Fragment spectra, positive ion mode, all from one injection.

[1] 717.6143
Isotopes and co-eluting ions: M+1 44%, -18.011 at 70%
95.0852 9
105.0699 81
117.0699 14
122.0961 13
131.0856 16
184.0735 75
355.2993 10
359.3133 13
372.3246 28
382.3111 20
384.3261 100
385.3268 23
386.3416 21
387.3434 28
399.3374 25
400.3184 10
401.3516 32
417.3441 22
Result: Low-mass fragments fit 131.0856 C10H11+, 122.0961 C8H12N+, 117.0699 C9H9+, 105.0699 C8H9+, 95.0852 C7H11+. Formula: undetermined. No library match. Retention 942 s.

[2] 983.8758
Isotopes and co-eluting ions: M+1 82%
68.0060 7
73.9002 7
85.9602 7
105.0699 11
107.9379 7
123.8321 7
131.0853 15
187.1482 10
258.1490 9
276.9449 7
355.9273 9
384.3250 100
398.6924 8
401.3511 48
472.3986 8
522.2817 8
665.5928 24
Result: Low-mass fragments fit 131.0853 C10H11+, 105.0699 C8H9+. Formula: undetermined. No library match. Retention 942 s.

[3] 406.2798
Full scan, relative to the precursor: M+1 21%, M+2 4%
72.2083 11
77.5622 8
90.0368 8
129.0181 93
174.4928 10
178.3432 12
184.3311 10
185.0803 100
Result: Likely formula C20H36O7 ([M+NH4]+, ion C20H40NO7+). Class: Carboxylic acids and derivatives. A better scan would help confirm this. Confidence 0.93. Retention 946 s.
Peak assignments: 185.0803 = C9H13O4+; 129.0181 = C5H5O4+
Ranked candidates for C20H36O7 [M+NH4]+: CCCCCCOC(=O)C(O)(CC(=O)OCCCC)CC(=O)OCCCC 0.25; CCCCCCOC(=O)CC(O)(CC(=O)OCCCC)C(=O)OCCCC (in silico) 0.13; tributyl 2-ethoxypropane-1,2,3-tricarboxylate, CCCCOC(=O)CC(CC(=O)OCCCC)(OCC)C(=O)OCCCC 0.03; other 0.59

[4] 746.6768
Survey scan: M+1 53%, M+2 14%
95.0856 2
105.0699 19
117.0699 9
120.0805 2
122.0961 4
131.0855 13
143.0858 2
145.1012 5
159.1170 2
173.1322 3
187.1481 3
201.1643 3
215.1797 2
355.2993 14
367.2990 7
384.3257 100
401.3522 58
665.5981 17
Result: Low-mass fragments fit 131.0855 C10H11+, 117.0699 C9H9+, 105.0699 C8H9+. Ranked ion formulas (unconfirmed): C46H88N3O4+ (100% of fragment height). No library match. Retention 956 s.

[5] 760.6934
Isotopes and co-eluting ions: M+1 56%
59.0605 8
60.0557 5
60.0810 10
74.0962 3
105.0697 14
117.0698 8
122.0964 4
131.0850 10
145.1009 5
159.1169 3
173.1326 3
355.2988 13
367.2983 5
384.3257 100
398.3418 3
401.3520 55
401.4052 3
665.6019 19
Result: Low-mass fragments fit 131.0850 C10H11+, 117.0698 C9H9+, 105.0697 C8H9+, 60.0810 C3H10N+, 59.0605 C2H7N2+. Formula: undetermined. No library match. Retention 959 s.

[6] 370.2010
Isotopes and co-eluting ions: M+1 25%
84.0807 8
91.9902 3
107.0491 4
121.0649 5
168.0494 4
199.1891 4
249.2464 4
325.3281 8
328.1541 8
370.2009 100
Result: Ion formula probably C22H28NO4+. This spectrum alone may not be enough to confirm it. Confidence 0.68. Retention 959 s.
Peak assignments: 370.2009 = C22H28NO4+ (precursor); 328.1541 = C19H22NO4+ loss of C3H6; 121.0649 = C8H9O+; 107.0491 = C7H7O+; 84.0807 = C5H10N+

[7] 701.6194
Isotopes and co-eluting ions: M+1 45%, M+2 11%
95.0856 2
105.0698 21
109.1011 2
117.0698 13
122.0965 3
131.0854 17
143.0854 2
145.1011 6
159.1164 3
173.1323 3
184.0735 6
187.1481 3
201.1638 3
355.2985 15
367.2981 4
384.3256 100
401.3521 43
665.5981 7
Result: Tentatively CCCCCCC(O)CCCCCCCCCCC(=O)NCc1cccc(CNC(=O)CCCCCCCCCCC(O)CCCCCC)c1 or a related isomer (C44H80N2O4, [M+H]+). Class: Fatty Acyls. Confidence 0.54. Retention 962 s.
Peak assignments: 665.5981 = C44H77N2O2+ loss of 2 H2O; 401.3521 = C26H45N2O+; 384.3256 = C26H42NO+; 367.2981 = C26H39O+; 355.2985 = C25H39O+; 145.1011 = C11H13+; 131.0854 = C10H11+; 117.0698 = C9H9+; 105.0698 = C8H9+
Ranked candidates for C44H80N2O4 [M+H]+: CCCCCCC(O)CCCCCCCCCCC(=O)NCc1cccc(CNC(=O)CCCCCCCCCCC(O)CCCCCC)c1 0.54; other 0.46

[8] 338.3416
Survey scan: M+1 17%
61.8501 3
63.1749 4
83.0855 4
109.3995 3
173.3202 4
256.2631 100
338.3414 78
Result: Tentatively N-cyclohexylhexadecanamide, CCCCCCCCCCCCCCCC(=O)NC1CCCCC1 or a related isomer (C22H43NO, [M+H]+). Confidence 0.69. Retention 966 s.
Peak assignments: 338.3414 = C22H44NO+ (precursor); 256.2631 = C16H34NO+ loss of C6H10
Ranked candidates for C22H43NO [M+H]+: N-cyclohexylhexadecanamide, CCCCCCCCCCCCCCCC(=O)NC1CCCCC1 0.69; other 0.31

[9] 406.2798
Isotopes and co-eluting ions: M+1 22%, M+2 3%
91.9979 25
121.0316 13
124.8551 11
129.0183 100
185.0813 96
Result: Ion formula C20H40NO7+; adduct and structure open. Class: Carboxylic acids and derivatives. A better scan would help confirm this. Confidence 0.98. Retention 967 s.
Peak assignments: 185.0813 = C9H13O4+; 129.0183 = C5H5O4+

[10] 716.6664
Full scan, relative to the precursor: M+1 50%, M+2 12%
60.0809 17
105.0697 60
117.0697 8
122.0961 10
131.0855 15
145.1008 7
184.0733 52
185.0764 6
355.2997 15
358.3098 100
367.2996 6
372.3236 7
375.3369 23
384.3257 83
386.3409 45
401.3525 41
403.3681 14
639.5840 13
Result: Low-mass fragments fit 145.1008 C11H13+, 131.0855 C10H11+, 122.0961 C8H12N+, 117.0697 C9H9+, 105.0697 C8H9+, 60.0809 C3H10N+. Ranked ion formulas (unconfirmed): C43H91NO4P+ (92% of fragment height). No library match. Retention 968 s.

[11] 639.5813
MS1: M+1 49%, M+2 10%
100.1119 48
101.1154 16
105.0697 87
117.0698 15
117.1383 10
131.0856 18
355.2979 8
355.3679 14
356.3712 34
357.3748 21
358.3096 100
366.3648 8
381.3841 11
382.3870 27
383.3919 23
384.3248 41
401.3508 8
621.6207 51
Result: Low-mass fragments fit 131.0856 C10H11+, 117.1383 C6H17N2+, 117.0698 C9H9+, 105.0697 C8H9+, 100.1119 C6H14N+. Formula: undetermined. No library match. Retention 969 s.

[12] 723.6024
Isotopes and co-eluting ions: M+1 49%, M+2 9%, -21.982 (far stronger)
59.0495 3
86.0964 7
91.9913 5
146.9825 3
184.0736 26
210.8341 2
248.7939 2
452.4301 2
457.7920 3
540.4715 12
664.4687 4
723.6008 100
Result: Low-mass fragments fit 86.0964 C5H12N+, 59.0495 C3H7O+. Formula: undetermined. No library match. Retention 974 s.

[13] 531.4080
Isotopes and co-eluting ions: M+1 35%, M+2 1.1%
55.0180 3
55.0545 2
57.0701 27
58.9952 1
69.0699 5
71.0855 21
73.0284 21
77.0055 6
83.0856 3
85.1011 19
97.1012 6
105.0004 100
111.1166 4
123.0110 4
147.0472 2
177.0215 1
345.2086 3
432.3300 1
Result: [M+H]+ of C30H58O5S; probably CCCCCCCCCCCCOC(=O)CCSCCC(=O)OCCCCCCC(O)CCCCC or a near isomer. Class: Carboxylic acids and derivatives. Confidence 0.87. Retention 975 s.
Peak assignments: 123.0110 = C3H7O3S+; 105.0004 = C3H5O2S+; 97.1012 = C7H13+; 85.1011 = C6H13+; 77.0055 = C2H5OS+; 73.0284 = C3H5O2+; 71.0855 = C5H11+; 69.0699 = C5H9+; 57.0701 = C4H9+
Ranked candidates for C30H58O5S [M+H]+: Didodecyl 3,3'-sulphinylbispropionate, CCCCCCCCCCCCOC(=O)CC[S+]([O-])CCC(=O)OCCCCCCCCCCCC 0.30; CCCCCCCCCCCCOC(=O)CCSCCC(=O)OCCCCCCC(O)CCCCC 0.05; CCCCCCCCCCCCOC(=O)CCSCC(O)C(=O)OCCCCCCCCCCCC 0.04; CC(C)CCCCCCCCCOC(=O)CC[S+]([O-])CCC(=O)OCCCCCCCCCC(C)C (in silico) 0.03; CCCCCCCCCCCCOC(=O)CCSCCC(=O)OCCCCCCCCCCCCO (in silico) 0.03; other 0.55

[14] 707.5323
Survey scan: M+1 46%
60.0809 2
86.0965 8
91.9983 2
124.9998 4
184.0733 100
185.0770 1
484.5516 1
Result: Likely formula C37H72NO8P ([M+NH4]+, ion C37H76N2O8P+). Class: Glycerophospholipids. Confidence 0.72. Retention 975 s.
Peak assignments: 184.0733 = C5H15NO4P+; 86.0965 = C5H12N+

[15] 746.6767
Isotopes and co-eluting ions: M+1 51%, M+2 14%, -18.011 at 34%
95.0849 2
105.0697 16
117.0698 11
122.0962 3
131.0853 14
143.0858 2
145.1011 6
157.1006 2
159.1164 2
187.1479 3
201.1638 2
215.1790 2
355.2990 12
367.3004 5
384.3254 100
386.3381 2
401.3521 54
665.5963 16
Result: Low-mass fragments fit 145.1011 C11H13+, 131.0853 C10H11+, 117.0698 C9H9+, 105.0697 C8H9+. Ranked ion formulas (unconfirmed): C46H88N3O4+ (100% of fragment height). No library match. Retention 991 s.

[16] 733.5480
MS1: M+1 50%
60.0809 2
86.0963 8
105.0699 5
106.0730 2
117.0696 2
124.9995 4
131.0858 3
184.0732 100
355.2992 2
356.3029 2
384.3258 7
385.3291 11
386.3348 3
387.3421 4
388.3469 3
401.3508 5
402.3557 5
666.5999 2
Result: Likely formula C39H74NO8P ([M+NH4]+, ion C39H78N2O8P+). Confidence 0.90. Retention 992 s.
Peak assignments: 402.3557 = C23H48NO4+; 401.3508 = C26H45N2O+; 385.3291 = C23H45O4+; 384.3258 = C26H42NO+; 184.0732 = C5H15NO4P+; 124.9995 = C2H6O4P+; 105.0699 = C8H9+; 86.0963 = C5H12N+

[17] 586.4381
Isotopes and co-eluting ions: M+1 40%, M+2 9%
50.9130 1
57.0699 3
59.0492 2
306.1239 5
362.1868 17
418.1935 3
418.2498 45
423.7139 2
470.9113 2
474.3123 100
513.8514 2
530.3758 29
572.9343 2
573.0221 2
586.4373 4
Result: Likely formula C36H60NO3P ([M+H]+, ion C36H61NO3P+). Class: Benzene and substituted derivatives. Confidence 0.81. Retention 997 s.
Peak assignments: 586.4373 = C36H61NO3P+ (precursor); 530.3758 = C32H53NO3P+ loss of C4H8; 474.3123 = C28H45NO3P+ loss of C8H16; 418.2498 = C24H37NO3P+ loss of C12H24; 362.1868 = C20H29NO3P+; 306.1239 = C16H21NO3P+
Ranked candidates for C36H60NO3P [M+H]+: CCCCN(CCCC)P(=O)(Oc1ccc(C(C)(C)C)cc1C(C)(C)C)Oc1ccc(C(C)(C)C)cc1C(C)(C)C (in silico) 0.11; CC(C)(C)c1cc(C(C)(C)C)c(OP(N)(=O)Oc2c(C(C)(C)C)cc(C(C)(C)C)cc2C(C)(C)C)c(C(C)(C)C)c1 (in silico) 0.03; other 0.86

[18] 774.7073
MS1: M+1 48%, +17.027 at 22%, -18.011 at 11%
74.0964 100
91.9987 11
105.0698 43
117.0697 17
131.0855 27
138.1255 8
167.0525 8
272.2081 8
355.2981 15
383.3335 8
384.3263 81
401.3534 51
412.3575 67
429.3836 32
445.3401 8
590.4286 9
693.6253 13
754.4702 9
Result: Low-mass fragments fit 131.0855 C10H11+, 117.0697 C9H9+, 105.0698 C8H9+, 74.0964 C4H12N+. Formula: undetermined. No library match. Retention 999 s.

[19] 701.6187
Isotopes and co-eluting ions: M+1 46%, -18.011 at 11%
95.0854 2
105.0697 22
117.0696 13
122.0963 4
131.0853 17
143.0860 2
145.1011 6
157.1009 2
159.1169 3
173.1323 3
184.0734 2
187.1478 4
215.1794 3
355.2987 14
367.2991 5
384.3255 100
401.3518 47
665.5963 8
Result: Tentatively CCCCCCC(O)CCCCCCCCCCC(=O)NCc1cccc(CNC(=O)CCCCCCCCCCC(O)CCCCCC)c1 or a related isomer (C44H80N2O4, [M+H]+). Class: Fatty Acyls. Confidence 0.54. Retention 1003 s.
Peak assignments: 665.5963 = C44H77N2O2+ loss of 2 H2O; 401.3518 = C26H45N2O+; 384.3255 = C26H42NO+; 367.2991 = C26H39O+; 355.2987 = C25H39O+; 145.1011 = C11H13+; 131.0853 = C10H11+; 122.0963 = C8H12N+; 117.0696 = C9H9+; 105.0697 = C8H9+
Ranked candidates for C44H80N2O4 [M+H]+: CCCCCCC(O)CCCCCCCCCCC(=O)NCc1cccc(CNC(=O)CCCCCCCCCCC(O)CCCCCC)c1 0.54; other 0.46

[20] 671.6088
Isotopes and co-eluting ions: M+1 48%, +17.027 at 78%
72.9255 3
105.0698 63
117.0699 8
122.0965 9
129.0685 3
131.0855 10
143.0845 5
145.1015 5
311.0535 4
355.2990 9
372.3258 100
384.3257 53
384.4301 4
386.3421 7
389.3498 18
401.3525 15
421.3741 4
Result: Ranked ion formulas (unconfirmed): C43H79N2O3+ (78% of fragment height). The first would be C43H78N2O3 as [M+H]+. Under C43H79N2O3+: fragments: 401.3525 C26H45N2O+, 386.3421 C26H44NO+, 384.3257 C26H42NO+, 372.3258 C25H42NO+, 355.2990 C25H39O+, 145.1015 C11H13+, 143.0845 C11H11+, 131.0855 C10H11+, 122.0965 C8H12N+, 117.0699 C9H9+, 105.0698 C8H9+. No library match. Retention 1004 s.

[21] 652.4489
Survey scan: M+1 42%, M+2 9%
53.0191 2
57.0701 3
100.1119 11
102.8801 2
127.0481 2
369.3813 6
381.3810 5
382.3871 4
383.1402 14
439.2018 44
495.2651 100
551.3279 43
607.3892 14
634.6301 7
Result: Neutral losses: C2H7N to 607.3892. Low-mass fragments fit 100.1119 C6H14N+. Formula: undetermined. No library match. Retention 1009 s.

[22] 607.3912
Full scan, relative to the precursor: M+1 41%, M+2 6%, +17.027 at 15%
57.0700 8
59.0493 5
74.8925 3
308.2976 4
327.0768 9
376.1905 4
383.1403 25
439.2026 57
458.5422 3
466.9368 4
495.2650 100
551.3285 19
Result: Likely formula C38H55O4P ([M+H]+, ion C38H56O4P+). Class: Organic phosphoric acids and derivatives. Confidence 0.87. Retention 1011 s.
Peak assignments: 551.3285 = C34H48O4P+ loss of C4H8; 495.2650 = C30H40O4P+ loss of C8H16; 439.2026 = C26H32O4P+ loss of C12H24; 383.1403 = C22H24O4P+; 327.0768 = C18H16O4P+; 59.0493 = C3H7O+; 57.0700 = C4H9+
Ranked candidates for C38H55O4P [M+H]+: CC(C)(C)c1ccc(OP(=O)(Oc2ccc(C(C)(C)C)cc2C(C)(C)C)Oc2ccc(C(C)(C)C)cc2C(C)(C)C)cc1 (in silico) 0.16; (2-tert-butylphenyl) bis(2,4-ditert-butylphenyl) phosphate, CC(C)(C)c1ccc(OP(=O)(Oc2ccccc2C(C)(C)C)Oc2ccc(C(C)(C)C)cc2C(C)(C)C)c(C(C)(C)C)c1 0.04; other 0.80

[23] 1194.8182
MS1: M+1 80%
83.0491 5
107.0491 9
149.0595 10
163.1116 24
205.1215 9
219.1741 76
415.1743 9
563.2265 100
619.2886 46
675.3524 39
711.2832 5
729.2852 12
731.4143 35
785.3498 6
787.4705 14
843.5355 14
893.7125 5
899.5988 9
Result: Ion formula probably C73H112NO12+. Confidence 0.69. Retention 1013 s.
Peak assignments: 899.5988 = C56H83O9+; 893.7125 = C64H93O2+; 843.5355 = C52H75O9+; 785.3498 = C45H53O12+; 731.4143 = C44H59O9+; 675.3524 = C40H51O9+; 415.1743 = C23H27O7+; 219.1741 = C15H23O+; 205.1215 = C13H17O2+; 163.1116 = C11H15O+; 149.0595 = C9H9O2+; 107.0491 = C7H7O+; 83.0491 = C5H7O+

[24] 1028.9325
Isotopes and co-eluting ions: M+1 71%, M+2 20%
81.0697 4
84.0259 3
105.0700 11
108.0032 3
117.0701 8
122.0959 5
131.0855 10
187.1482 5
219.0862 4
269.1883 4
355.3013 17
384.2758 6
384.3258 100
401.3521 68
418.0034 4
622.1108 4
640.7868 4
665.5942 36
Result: Low-mass fragments fit 131.0855 C10H11+, 117.0701 C9H9+, 105.0700 C8H9+. Formula: undetermined. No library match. Retention 1015 s.

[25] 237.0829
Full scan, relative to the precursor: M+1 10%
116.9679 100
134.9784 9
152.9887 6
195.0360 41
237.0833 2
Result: Likely calcium adduct ion: CaC8H21O3S+. Confidence 0.93. Retention 1018 s.

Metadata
Organism or sample type: Homo sapiens
Acquired on: Thermo Q Exactive Orbitrap
Material: lung cancer cells
Strain: A549
Genotype: wild type
Method: reversed phase C30, positive mode
Time: 24 hours
Run details: treatment: 10pc FBS and [U-13C6] glucose
Title: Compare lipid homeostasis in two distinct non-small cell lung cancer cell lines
